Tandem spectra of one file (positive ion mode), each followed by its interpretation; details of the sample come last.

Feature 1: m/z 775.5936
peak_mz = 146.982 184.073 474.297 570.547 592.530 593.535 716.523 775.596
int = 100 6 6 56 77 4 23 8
ion = - [C5H15NO4P+] [C24H45NO6P+] - [C37H70NO4+] - [C39H75NO8P+] [C42H84N2O8P+ precursor]
Call: Best ion formula, uncertain: C42H84N2O8P+. A better scan would help confirm this. RT 19.5 min.

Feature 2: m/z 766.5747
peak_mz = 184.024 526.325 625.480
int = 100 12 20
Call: Best ion formula, uncertain: C44H81NO7P+. A better scan would help confirm this. RT 19.7 min.

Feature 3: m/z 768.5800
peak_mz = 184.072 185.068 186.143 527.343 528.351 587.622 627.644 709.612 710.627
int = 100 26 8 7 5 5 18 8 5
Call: A weak lead: PC 36:3, C44H82NO8P, [M+H-H2O]+. The selected precursor is its M+2 isotope peak. RT 19.9 min.

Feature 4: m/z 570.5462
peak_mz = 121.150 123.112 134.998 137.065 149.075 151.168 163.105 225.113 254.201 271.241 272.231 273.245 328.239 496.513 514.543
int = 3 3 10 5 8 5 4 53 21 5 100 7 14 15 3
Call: Best ion formula, uncertain: C35H72NO4+. A better scan would help confirm this. RT 19.9 min.

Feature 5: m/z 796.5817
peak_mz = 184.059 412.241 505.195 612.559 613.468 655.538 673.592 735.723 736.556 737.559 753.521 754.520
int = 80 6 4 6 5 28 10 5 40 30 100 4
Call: Best ion formula, uncertain: C45H83NO8P+. A better scan would help confirm this. Some main peaks are unassigned, so the spectrum may be mixed. RT 20.0 min.

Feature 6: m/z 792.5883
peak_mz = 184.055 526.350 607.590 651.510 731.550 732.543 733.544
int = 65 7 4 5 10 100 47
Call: Probably PC 38:4, C46H84NO8P, as [M+H-H2O]+. RT 20.1 min.

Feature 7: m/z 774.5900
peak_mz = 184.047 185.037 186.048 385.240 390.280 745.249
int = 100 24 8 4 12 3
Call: Best ion formula, uncertain: C46H80NO8+. A better scan would help confirm this. Some main peaks are unassigned, so the spectrum may be mixed. RT 20.1 min.

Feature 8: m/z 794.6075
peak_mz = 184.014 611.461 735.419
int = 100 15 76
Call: Best ion formula, uncertain: C46H85NO7P+. A better scan would help confirm this. RT 20.1 min.

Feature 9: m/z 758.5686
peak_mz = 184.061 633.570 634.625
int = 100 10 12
ion = [C8H10NO4+] [C40H75NO4+•] -
Call: Best ion formula, uncertain: C42H81NO8P+. RT 20.1 min.

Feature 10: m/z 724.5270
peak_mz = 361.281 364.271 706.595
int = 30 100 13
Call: Best ion formula, uncertain: C41H75NO7P+. A better scan would help confirm this. RT 20.4 min.

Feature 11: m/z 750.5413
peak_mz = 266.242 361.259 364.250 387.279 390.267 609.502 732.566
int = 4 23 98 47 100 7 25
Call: Composition C43H77NO7P+; not identified further. A better scan would help confirm this. RT 20.4 min.

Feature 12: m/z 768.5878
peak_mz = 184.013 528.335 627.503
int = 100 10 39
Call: Best ion formula, uncertain: C44H83NO7P+. RT 20.6 min.

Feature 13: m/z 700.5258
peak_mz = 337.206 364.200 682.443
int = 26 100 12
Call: Best ion formula, uncertain: C39H75NO7P+. A better scan would help confirm this. RT 20.6 min.

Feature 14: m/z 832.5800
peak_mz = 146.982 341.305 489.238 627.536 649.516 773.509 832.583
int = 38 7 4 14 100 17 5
ion = [C2H5NaO4P+] [C21H41O3+] [C25H39NaO6P+] [C41H71O4+] - [C43H75NaO8P+] [C46H84NNaO8P+ precursor]
Call: A weak lead: PC 38:4, C46H84NO8P, [M+Na]+. RT 20.8 min.

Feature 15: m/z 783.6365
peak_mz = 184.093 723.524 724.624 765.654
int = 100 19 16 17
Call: Composition C45H88N2O6P+; not identified further. A better scan would help confirm this. RT 20.8 min.

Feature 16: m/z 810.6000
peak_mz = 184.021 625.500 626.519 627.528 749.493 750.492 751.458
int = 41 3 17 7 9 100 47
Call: Best ion formula, uncertain: C46H85NO8P+. A better scan would help confirm this. Some main peaks are unassigned, so the spectrum may be mixed. RT 21.0 min.

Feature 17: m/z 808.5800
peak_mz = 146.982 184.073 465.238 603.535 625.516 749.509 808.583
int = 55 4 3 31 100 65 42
ion = [C2H5NaO4P+] - - [C39H71O4+] - [C41H75NaO8P+] [C44H84NNaO8P+ precursor]
Call: Best ion formula, uncertain: C44H84NNaO8P+. RT 21.1 min.

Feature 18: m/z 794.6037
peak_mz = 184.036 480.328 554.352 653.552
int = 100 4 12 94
ion = [C4H11NO5P+] - - [C43H73O4+]
Call: Ion C46H85NO7P+, likely [M+H]+ of C46H84NO7P; structure open. Class: Glycerophospholipids. A better scan would help confirm this. RT 21.1 min.

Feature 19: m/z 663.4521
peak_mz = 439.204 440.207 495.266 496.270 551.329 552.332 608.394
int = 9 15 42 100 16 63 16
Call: Likely Tris(2,4-di-tert-butylphenyl)phosphate, CC(C)(C)c1ccc(OP(=O)(Oc2ccc(C(C)(C)C)cc2C(C)(C)C)Oc2ccc(C(C)(C)C)cc2C(C)(C)C)c(C(C)(C)C)c1 (C42H63O4P, [M+H]+). RT 21.2 min.

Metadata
Organism or sample type: Homo sapiens
Mass spectrometer: LTQ Velos ETD
Preparation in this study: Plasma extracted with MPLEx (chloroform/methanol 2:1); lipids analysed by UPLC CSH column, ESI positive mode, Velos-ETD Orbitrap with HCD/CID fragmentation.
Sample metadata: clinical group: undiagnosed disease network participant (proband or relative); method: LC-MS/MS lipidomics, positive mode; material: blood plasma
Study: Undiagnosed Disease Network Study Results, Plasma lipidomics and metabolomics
